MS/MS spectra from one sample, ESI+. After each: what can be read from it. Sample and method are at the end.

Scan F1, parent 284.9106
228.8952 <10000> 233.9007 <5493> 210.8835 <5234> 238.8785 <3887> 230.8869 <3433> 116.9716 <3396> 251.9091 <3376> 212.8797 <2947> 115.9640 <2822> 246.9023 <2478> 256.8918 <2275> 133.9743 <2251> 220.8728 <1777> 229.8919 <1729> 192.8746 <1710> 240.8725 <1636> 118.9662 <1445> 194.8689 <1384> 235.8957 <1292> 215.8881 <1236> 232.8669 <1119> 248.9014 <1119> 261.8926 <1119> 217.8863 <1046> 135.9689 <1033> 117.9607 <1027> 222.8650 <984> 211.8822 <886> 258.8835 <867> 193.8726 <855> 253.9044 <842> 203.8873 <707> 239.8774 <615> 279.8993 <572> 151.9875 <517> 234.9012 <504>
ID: Likely inorganic or metal-containing ion. Observed at 10.1 min.

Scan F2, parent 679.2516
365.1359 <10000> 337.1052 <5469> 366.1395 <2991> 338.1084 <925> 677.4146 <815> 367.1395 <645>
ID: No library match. Formula candidates: C40H39O10+ (86% of fragment height). Observed at 10.1 min.

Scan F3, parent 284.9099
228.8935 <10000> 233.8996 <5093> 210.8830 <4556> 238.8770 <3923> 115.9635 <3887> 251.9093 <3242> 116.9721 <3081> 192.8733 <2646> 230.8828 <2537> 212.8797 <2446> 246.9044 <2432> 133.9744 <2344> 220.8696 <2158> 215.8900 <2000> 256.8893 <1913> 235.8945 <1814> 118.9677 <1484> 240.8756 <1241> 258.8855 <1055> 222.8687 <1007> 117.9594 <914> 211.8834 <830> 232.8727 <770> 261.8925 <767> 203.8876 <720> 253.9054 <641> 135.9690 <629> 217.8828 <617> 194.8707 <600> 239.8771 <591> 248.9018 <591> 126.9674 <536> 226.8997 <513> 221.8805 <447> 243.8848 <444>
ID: Likely inorganic or metal-containing ion. Observed at 10.6 min.

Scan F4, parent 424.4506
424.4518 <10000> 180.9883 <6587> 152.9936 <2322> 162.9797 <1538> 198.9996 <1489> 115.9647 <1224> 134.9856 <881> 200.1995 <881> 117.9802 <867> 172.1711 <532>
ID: Composition C28H58NO+; not identified further. A better scan would help confirm this. Some main peaks are unassigned, so the spectrum may be mixed. Observed at 10.9 min.

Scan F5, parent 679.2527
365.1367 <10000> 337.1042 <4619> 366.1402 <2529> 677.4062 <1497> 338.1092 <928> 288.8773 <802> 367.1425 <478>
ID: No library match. Formula candidates: C40H39O10+ (80% of fragment height). Observed at 11.0 min.

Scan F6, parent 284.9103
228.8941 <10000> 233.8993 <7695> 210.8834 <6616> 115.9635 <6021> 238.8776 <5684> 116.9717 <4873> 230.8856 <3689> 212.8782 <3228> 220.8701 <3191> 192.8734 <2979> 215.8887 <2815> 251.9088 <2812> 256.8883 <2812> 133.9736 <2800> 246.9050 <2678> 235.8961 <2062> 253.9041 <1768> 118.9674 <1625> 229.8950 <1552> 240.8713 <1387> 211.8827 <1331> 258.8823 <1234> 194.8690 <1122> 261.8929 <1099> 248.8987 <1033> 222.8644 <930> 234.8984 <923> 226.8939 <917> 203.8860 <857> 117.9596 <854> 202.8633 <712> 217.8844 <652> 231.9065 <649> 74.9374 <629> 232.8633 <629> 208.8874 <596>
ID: Likely inorganic or metal-containing ion. Observed at 11.1 min.

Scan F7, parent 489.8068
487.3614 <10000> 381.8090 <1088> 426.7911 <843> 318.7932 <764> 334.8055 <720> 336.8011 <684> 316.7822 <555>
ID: Likely inorganic or metal-containing ion. Observed at 11.1 min.

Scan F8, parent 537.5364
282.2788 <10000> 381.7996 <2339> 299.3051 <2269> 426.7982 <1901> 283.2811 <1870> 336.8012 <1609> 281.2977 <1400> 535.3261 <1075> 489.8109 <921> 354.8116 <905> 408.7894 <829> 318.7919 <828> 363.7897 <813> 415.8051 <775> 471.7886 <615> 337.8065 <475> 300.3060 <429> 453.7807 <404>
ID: [M+H]+ of C34H68N2O2; a weak lead is N-[2-(hexadecanoylamino)ethyl]hexadecanamide, CCCCCCCCCCCCCCCC(=O)NCCNC(=O)CCCCCCCCCCCCCCC or something close to it. Likely class: Fatty Acyls. Observed at 11.3 min.
Possible structures for C34H68N2O2 [M+H]+ (probability): 0.65 N-[2-(hexadecanoylamino)ethyl]hexadecanamide, CCCCCCCCCCCCCCCC(=O)NCCNC(=O)CCCCCCCCCCCCCCC; 0.35 none of these
Annotated peaks: 299.3051: C18H39N2O+; 282.2788: C18H36NO+; 281.2977: C18H37N2+

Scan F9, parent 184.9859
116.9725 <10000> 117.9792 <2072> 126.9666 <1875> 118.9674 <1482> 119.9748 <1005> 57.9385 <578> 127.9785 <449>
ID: Likely inorganic or metal-containing ion. Observed at 11.5 min.

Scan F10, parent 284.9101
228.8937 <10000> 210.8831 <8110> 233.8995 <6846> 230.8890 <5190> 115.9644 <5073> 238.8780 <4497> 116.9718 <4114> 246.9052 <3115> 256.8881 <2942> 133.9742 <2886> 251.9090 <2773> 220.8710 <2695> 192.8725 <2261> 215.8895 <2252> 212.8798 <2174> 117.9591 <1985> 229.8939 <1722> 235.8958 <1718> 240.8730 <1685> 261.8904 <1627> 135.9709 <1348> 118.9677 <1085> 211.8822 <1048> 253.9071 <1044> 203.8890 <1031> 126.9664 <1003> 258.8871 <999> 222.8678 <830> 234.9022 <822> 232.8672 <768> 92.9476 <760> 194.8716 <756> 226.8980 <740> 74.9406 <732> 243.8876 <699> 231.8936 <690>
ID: Likely inorganic or metal-containing ion. Observed at 11.7 min.

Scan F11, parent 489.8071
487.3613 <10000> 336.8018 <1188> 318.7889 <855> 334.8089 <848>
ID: Likely inorganic or metal-containing ion. A better scan would help confirm this. Observed at 11.7 min.

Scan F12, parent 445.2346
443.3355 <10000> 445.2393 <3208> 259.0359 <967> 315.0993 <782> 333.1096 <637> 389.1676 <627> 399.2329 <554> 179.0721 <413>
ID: Best ion formula, uncertain: C20H39NaO7P+. Some main peaks are unassigned, so the spectrum may be mixed. Observed at 11.8 min.

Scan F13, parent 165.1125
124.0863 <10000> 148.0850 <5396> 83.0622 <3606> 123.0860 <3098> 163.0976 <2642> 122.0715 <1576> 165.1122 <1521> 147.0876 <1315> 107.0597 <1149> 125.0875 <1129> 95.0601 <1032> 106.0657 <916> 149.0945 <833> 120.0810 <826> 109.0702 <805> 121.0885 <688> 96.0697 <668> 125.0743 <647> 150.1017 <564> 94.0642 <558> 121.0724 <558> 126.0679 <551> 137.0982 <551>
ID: Best ion formula, uncertain: C8H13N4+. Observed at 12.2 min.
Annotated peaks: 165.1122: precursor; 124.0863: C6H10N3+ (C2H3N lost); 122.0715: C6H8N3+ (C2H5N lost); 107.0597: C6H7N2+ (C2H6N2 lost); 106.0657: C7H8N+ (CH5N3 lost); 95.0601: C5H7N2+ (C3H6N2 lost); 94.0642: C6H8N+ (C2H5N3 lost); 83.0622: C4H7N2+ (C4H6N2 lost)

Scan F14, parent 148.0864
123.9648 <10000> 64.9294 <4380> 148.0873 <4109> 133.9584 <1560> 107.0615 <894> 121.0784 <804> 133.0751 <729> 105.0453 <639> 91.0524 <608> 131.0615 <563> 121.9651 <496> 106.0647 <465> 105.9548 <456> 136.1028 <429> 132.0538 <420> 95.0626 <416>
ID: Best ion formula, uncertain: C8H10N3+. May be an in-source fragment. Some main peaks are unassigned, so the spectrum may be mixed. Observed at 12.2 min.

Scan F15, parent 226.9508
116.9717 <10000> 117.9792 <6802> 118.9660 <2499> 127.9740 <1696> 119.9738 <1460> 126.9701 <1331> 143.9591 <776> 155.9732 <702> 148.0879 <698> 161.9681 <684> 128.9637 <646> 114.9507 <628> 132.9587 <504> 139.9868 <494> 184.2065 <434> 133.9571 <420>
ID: Likely inorganic or metal-containing ion. Observed at 12.2 min.

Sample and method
Organism or sample type: Homo sapiens
Acquired on: maXis
Preparation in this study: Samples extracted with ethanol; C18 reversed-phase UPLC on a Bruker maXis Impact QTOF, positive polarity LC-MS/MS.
Method: C18 RP-UPLC maXis Impact positive mode
Clinical group: healthy late preterm infant
Material: skin swab
Tags: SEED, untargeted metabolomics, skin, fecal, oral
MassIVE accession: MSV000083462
